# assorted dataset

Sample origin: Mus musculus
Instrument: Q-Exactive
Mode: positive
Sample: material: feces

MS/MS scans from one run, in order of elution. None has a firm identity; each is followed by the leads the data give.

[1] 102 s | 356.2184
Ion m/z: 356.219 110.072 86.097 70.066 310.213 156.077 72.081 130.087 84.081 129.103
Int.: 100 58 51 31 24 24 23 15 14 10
Tentative composition C17H30N3O5+. A better scan would help confirm this. Confidence 0.88.
Peak formulas, by exact mass: 356.219 C17H30N3O5+ precursor; 310.213 C16H28N3O3+ loss of CH2O2; 156.077 C6H10N3O2+; 130.087 C6H12NO2+; 129.103 C6H13N2O+; 110.072 C5H8N3+; 86.097 C5H12N+; 84.081 C5H10N+; 72.081 C4H10N+; 70.066 C4H8N+

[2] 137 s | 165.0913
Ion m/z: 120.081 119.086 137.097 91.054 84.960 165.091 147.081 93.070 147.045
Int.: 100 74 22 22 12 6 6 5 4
Precursor loses CO to 137.097, CH2O2 to 119.086. Low-mass fragments fit 137.097 C9H13O+, 120.081 C8H10N+, 119.086 C9H11+, 93.070 C7H9+, 91.054 C7H7+.

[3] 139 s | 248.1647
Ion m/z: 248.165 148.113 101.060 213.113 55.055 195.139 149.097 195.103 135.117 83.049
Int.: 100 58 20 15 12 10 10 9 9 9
Composition C15H22NO2+; not identified further. A better scan would help confirm this. Confidence 0.95.
Peak formulas, by exact mass: 248.165 C15H22NO2+ precursor; 195.139 C12H19O2+ loss of C3H3N; 149.097 C10H13O+ loss of C5H9NO; 148.113 C10H14N+ loss of C5H8O2; 135.117 C10H15+ loss of C5H7NO2; 101.060 C5H9O2+ loss of C10H13N; 83.049 C5H7O+ loss of C10H15NO; 55.055 C4H7+ loss of C11H15NO2

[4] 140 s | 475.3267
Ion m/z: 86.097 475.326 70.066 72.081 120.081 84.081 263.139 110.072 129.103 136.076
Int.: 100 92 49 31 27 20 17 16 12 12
Likely formula C24H44N4O4 ([M+Na]+, ion C24H44N4NaO4+). Likely class: Lactams. Another ion of the same compound would help confirm this. Confidence 0.83.
Peak formulas, by exact mass: 475.326 C24H44N4NaO4+ precursor; 263.139 C14H19N2O3+; 136.076 C8H10NO+; 129.103 C6H13N2O+; 120.081 C8H10N+; 110.072 C5H8N3+; 86.097 C5H12N+; 84.081 C5H10N+; 72.081 C4H10N+; 70.066 C4H8N+

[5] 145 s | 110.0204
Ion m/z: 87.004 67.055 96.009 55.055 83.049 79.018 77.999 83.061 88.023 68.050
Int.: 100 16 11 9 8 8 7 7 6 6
Unknown.

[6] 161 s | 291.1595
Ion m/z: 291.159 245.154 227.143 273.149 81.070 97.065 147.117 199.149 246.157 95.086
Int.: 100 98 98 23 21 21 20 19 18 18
Precursor loses H2O to 273.149, CH2O2 to 245.154, CH2O2 + H2O to 227.143. Low-mass fragments fit 147.117 C11H15+, 97.065 C6H9O+, 95.086 C7H11+, 81.070 C6H9+.

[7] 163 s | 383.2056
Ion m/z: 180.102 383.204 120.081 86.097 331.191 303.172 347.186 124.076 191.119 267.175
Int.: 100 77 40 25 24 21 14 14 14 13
Precursor loses 2 H2O to 347.186. Candidate ion formulas, none certain: C14H32N4O6P+ (score 0.76, explains 100%). If right, neutral C14H31N4O6P, [M+H]+. Under C14H32N4O6P+: fragments: 347.186 C14H28N4O4P+, 191.119 C11H15N2O+, 180.102 C10H14NO2+, 124.076 C7H10NO+, 120.081 C8H10N+, 86.097 C5H12N+.

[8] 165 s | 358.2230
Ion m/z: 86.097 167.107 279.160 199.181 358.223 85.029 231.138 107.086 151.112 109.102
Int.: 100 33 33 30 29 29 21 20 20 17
Tentative composition C18H32NO6+. Confidence 0.80.
Peak formulas, by exact mass: 358.223 C18H32NO6+ precursor; 279.160 C16H23O4+ loss of C2H9NO2; 231.138 C15H19O2+ loss of C3H13NO4; 167.107 C10H15O2+ loss of C8H17NO4; 151.112 C10H15O+; 109.102 C8H13+; 107.086 C8H11+; 86.097 C5H12N+; 85.029 C4H5O2+

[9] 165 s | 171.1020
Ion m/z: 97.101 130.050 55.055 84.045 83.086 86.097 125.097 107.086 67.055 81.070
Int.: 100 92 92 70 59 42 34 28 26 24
Precursor loses CH2O2 to 125.097, CH2O2 + H2O to 107.086, C2H2O3 to 97.101. Low-mass fragments fit 125.097 C8H13O+, 107.086 C8H11+, 97.101 C7H13+, 83.086 C6H11+, 81.070 C6H9+, 67.055 C5H7+, 55.055 C4H7+.

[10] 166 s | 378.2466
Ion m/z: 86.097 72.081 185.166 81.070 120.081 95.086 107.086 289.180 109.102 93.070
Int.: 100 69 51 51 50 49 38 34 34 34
Low-mass fragments fit 120.081 C8H10N+, 109.102 C8H13+, 107.086 C8H11+, 95.086 C7H11+, 93.070 C7H9+, 86.097 C5H12N+, 81.070 C6H9+, 72.081 C4H10N+.

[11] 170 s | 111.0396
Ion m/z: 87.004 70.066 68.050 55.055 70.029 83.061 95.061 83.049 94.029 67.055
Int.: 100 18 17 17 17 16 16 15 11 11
Unknown.

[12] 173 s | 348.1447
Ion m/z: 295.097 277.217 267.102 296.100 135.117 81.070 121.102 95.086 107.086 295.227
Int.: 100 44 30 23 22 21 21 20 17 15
Likely formula C18H18O6 ([M+NH4]+, ion C18H22NO6+). Confidence 0.89.
Peak formulas, by exact mass: 295.097 C18H15O4+ loss of 2 H2O + NH3; 267.102 C17H15O3+ loss of CH7NO3; 135.117 C10H15+; 107.086 C8H11+; 95.086 C7H11+; 81.070 C6H9+
Ranked candidates for C18H18O6 [M+NH4]+: O=C(O)CCc1ccc(O)c(-c2cc(CCC(=O)O)ccc2O)c1 (0.19); 2,2-bis(3-hydroxyphenyl)hexanedioic acid, O=C(O)CCCC(C(=O)O)(c1cccc(O)c1)c1cccc(O)c1 (0.05); not listed (0.76)

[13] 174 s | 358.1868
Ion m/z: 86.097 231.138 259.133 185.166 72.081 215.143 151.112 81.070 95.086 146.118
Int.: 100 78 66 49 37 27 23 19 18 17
Tentative composition C17H28NO7+. This spectrum alone may not be enough to confirm it. Confidence 0.76.
Peak formulas, by exact mass: 259.133 C16H19O3+ loss of CH9NO4; 231.138 C15H19O2+ loss of C2H9NO5; 215.143 C15H19O+ loss of C2H9NO6; 151.112 C10H15O+; 146.118 C7H16NO2+; 95.086 C7H11+; 86.097 C5H12N+; 81.070 C6H9+; 72.081 C4H10N+

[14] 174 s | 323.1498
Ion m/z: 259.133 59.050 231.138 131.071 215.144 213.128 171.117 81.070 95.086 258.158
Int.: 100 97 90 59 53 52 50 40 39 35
Precursor loses CH2O2 + H2O to 259.133. Low-mass fragments fit 171.117 C13H15+, 131.071 C6H11O3+, 95.086 C7H11+, 81.070 C6H9+, 59.050 C3H7O+.

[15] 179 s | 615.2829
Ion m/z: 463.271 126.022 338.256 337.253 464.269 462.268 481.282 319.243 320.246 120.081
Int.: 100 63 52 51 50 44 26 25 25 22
Tentative composition C26H49N2O10S2+. Likely class: Steroids and steroid derivatives. The selected precursor is its M+2 isotope peak. Confidence 0.87.

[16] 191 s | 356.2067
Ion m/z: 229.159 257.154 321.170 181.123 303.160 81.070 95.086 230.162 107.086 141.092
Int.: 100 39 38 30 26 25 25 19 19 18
Precursor loses H2O + NH3 to 321.170. Candidate ion formulas, none certain: C18H30NO6+ (score 0.78, explains 91%). Under C18H30NO6+: main product ions: 321.170 C18H25O5+, 303.160 C18H23O4+, 257.154 C17H21O2+, 229.159 C16H21O+, 181.123 C11H17O2+, 141.092 C8H13O2+, 107.086 C8H11+, 95.086 C7H11+, 81.070 C6H9+.

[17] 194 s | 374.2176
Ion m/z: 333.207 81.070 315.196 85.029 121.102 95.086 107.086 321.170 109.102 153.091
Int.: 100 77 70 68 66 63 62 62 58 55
Low-mass fragments fit 109.102 C8H13+, 107.086 C8H11+, 95.086 C7H11+, 85.029 C4H5O2+, 81.070 C6H9+.

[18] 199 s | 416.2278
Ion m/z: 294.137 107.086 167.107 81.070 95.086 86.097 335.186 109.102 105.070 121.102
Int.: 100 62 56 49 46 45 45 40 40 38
Composition C20H34NO8+; not identified further. Confidence 0.91.
Peak formulas, by exact mass: 335.186 C19H27O5+ loss of CH7NO3; 167.107 C10H15O2+; 109.102 C8H13+; 107.086 C8H11+; 105.070 C8H9+; 95.086 C7H11+; 81.070 C6H9+

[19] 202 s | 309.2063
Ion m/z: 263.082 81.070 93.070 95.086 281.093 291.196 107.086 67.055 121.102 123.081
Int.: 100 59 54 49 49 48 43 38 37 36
Precursor loses H2O to 291.196. Low-mass fragments fit 123.081 C8H11O+, 107.086 C8H11+, 95.086 C7H11+, 93.070 C7H9+, 81.070 C6H9+, 67.055 C5H7+.

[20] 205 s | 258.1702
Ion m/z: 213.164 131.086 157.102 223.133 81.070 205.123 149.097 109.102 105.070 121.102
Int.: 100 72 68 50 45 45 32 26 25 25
Likely formula C13H20O4 ([M+NH4]+, ion C13H24NO4+). Confidence 0.96.
Peak formulas, by exact mass: 223.133 C13H19O3+ loss of H2O + NH3; 205.123 C13H17O2+ loss of 2 H2O + NH3; 157.102 C12H13+ loss of CH11NO4; 149.097 C10H13O+ loss of C3H11NO3; 131.086 C10H11+ loss of C3H13NO4; 109.102 C8H13+ loss of C5H11NO4; 105.070 C8H9+ loss of C5H15NO4; 81.070 C6H9+ loss of C7H15NO4

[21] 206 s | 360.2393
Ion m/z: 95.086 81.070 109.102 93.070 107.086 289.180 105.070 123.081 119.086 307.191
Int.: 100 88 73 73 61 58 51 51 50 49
Candidate ion formulas, none certain: C18H34NO6+ (score 0.72, explains 100%). Under C18H34NO6+: peaks explained: 307.191 C18H27O4+, 289.180 C18H25O3+, 123.081 C8H11O+, 119.086 C9H11+, 109.102 C8H13+, 107.086 C8H11+, 105.070 C8H9+, 95.086 C7H11+, 93.070 C7H9+, 81.070 C6H9+.

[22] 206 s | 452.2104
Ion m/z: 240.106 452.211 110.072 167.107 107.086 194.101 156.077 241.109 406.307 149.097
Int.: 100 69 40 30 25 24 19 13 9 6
Low-mass fragments fit 156.077 C6H10N3O2+, 149.097 C10H13O+, 110.072 C5H8N3+, 107.086 C8H11+.

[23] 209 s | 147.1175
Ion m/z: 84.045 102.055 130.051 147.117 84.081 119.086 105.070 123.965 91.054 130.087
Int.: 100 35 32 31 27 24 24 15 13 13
Precursor loses C2H4 to 119.086, C3H6 to 105.070, C4H8 to 91.054. Low-mass fragments fit 119.086 C9H11+, 105.070 C8H9+, 91.054 C7H7+.

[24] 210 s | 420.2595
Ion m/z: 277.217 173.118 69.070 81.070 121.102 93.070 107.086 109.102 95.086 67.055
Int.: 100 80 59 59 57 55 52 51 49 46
Likely formula C20H34O8 ([M+NH4]+, ion C20H38NO8+). A better scan would help confirm this. Confidence 0.80.
Peak formulas, by exact mass: 277.217 C18H29O2+ loss of C2H9NO6; 173.118 C9H17O3+; 109.102 C8H13+; 107.086 C8H11+; 95.086 C7H11+; 93.070 C7H9+; 81.070 C6H9+; 69.070 C5H9+; 67.055 C5H7+
Ranked candidates for C20H34O8 [M+NH4]+: 5S-HETE di-endoperoxide, CCCCCC(O)CCC1OOC(C=CC(O)CCCC(=O)O)C2CC1OO2 (0.12); not listed (0.88)

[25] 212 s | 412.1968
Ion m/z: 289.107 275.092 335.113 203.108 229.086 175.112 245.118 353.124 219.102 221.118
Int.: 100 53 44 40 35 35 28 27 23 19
Precursor loses C3H9N to 353.124.

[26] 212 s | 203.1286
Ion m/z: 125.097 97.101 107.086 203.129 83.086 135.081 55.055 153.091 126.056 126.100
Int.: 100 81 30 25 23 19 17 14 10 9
Tentatively COC(=O)CCCCCCCC(=O)O (C10H18O4, [M+H]+). Confidence 0.65.
Peak formulas, by exact mass: 203.129 C10H19O4+ precursor; 153.091 C9H13O2+ loss of CH6O2; 135.081 C9H11O+ loss of CH8O3; 125.097 C8H13O+ loss of C2H6O3; 107.086 C8H11+ loss of C2H8O4; 97.101 C7H13+ loss of C3H6O4; 83.086 C6H11+ loss of C4H8O4; 55.055 C4H7+ loss of C6H12O4
Ranked candidates for C10H18O4 [M+H]+: COC(=O)CCCCCCCC(=O)O (0.65); Sebacic acid, O=C(O)CCCCCCCCC(=O)O (0.09); not listed (0.26)

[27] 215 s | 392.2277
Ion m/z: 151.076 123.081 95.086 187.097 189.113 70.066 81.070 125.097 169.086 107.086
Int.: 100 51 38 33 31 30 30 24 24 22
Tentative composition C18H34NO8+. A better scan would help confirm this. Confidence 0.72.
Peak formulas, by exact mass: 189.113 C9H17O4+; 187.097 C9H15O4+; 169.086 C9H13O3+; 151.076 C9H11O2+; 125.097 C8H13O+; 123.081 C8H11O+; 107.086 C8H11+; 95.086 C7H11+; 81.070 C6H9+

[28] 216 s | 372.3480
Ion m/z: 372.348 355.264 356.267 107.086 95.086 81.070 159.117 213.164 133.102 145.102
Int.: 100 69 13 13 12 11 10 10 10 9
Low-mass fragments fit 159.117 C12H15+, 145.102 C11H13+, 107.086 C8H11+, 95.086 C7H11+, 81.070 C6H9+.

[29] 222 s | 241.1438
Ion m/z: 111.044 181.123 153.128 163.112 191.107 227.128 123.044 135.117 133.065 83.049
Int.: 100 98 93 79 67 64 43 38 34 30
Likely formula C13H20O4 ([M+H]+, ion C13H21O4+). Confidence 0.71.
Peak formulas, by exact mass: 227.128 C12H19O4+ loss of CH2; 191.107 C12H15O2+ loss of CH6O2; 181.123 C11H17O2+ loss of C2H4O2; 163.112 C11H15O+ loss of C2H6O3; 153.128 C10H17O+ loss of C3H4O3; 135.117 C10H15+ loss of C3H6O4; 123.044 C7H7O2+ loss of C6H14O2; 111.044 C6H7O2+ loss of C7H14O2; 83.049 C5H7O+ loss of C8H14O3
Ranked candidates for C13H20O4 [M+H]+: methyl 7-(3-hydroxy-5-oxocyclopenten-1-yl)heptanoate, COC(=O)CCCCCCC1=CC(O)CC1=O (0.09); methyl 7-(2,5-dioxocyclopentyl)heptanoate, COC(=O)CCCCCCC1C(=O)CCC1=O (0.09); methyl 7-(2-methyl-5-oxo-2H-furan-4-yl)heptanoate, COC(=O)CCCCCCC1=CC(C)OC1=O (0.04); methyl 7-(4-hydroxy-5-oxocyclopenten-1-yl)heptanoate, COC(=O)CCCCCCC1=CCC(O)C1=O (0.04); not listed (0.74)

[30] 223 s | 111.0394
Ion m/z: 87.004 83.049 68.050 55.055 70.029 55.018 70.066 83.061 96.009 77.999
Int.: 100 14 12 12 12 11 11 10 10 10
No annotation.

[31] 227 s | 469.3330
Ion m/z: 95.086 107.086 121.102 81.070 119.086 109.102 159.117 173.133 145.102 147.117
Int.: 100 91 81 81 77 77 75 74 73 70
Low-mass fragments fit 173.133 C13H17+, 159.117 C12H15+, 147.117 C11H15+, 145.102 C11H13+, 119.086 C9H11+, 109.102 C8H13+, 107.086 C8H11+, 95.086 C7H11+, 81.070 C6H9+.

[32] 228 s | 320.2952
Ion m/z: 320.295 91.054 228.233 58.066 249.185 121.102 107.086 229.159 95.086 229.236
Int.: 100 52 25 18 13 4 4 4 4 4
Likely formula C21H38NO ([M]+, ion C21H38NO+). Likely class: Benzene and substituted derivatives. Confidence 0.87.
Peak formulas, by exact mass: 320.295 C21H38NO+ precursor; 228.233 C14H30NO+ loss of C7H8; 107.086 C8H11+; 95.086 C7H11+; 91.054 C7H7+; 58.066 C3H8N+
Ranked candidates for C21H38NO [M]+: benzyl-(12-hydroxydodecyl)-dimethylazanium, C[N+](C)(CCCCCCCCCCCCO)Cc1ccccc1 (0.49); benzyl-(11-hydroxydodecyl)-dimethylazanium, CC(O)CCCCCCCCCC[N+](C)(C)Cc1ccccc1 (0.08); benzyl-(2-hydroxydodecyl)-dimethylazanium, CCCCCCCCCCC(O)C[N+](C)(C)Cc1ccccc1 (0.05); not listed (0.38)

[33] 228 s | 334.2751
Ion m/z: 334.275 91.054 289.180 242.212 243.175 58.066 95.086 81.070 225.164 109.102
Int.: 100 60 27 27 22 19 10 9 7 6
Likely formula C21H36NO2 ([M]+, ion C21H36NO2+). Confidence 0.80.
Peak formulas, by exact mass: 334.275 C21H36NO2+ precursor; 242.212 C14H28NO2+ loss of C7H8; 109.102 C8H13+; 95.086 C7H11+; 91.054 C7H7+; 81.070 C6H9+; 58.066 C3H8N+
Ranked candidates for C21H36NO2 [M]+: C[N+](C)(CCCCCCCCCCCC(=O)O)Cc1ccccc1 (in silico) (0.21); not listed (0.79)

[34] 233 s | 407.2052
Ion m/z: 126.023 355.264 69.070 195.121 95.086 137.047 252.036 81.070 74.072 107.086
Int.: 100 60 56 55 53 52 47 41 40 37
Low-mass fragments fit 137.047 C5H5N4O+, 107.086 C8H11+, 95.086 C7H11+, 81.070 C6H9+, 74.072 C2H8N3+, 69.070 C5H9+.
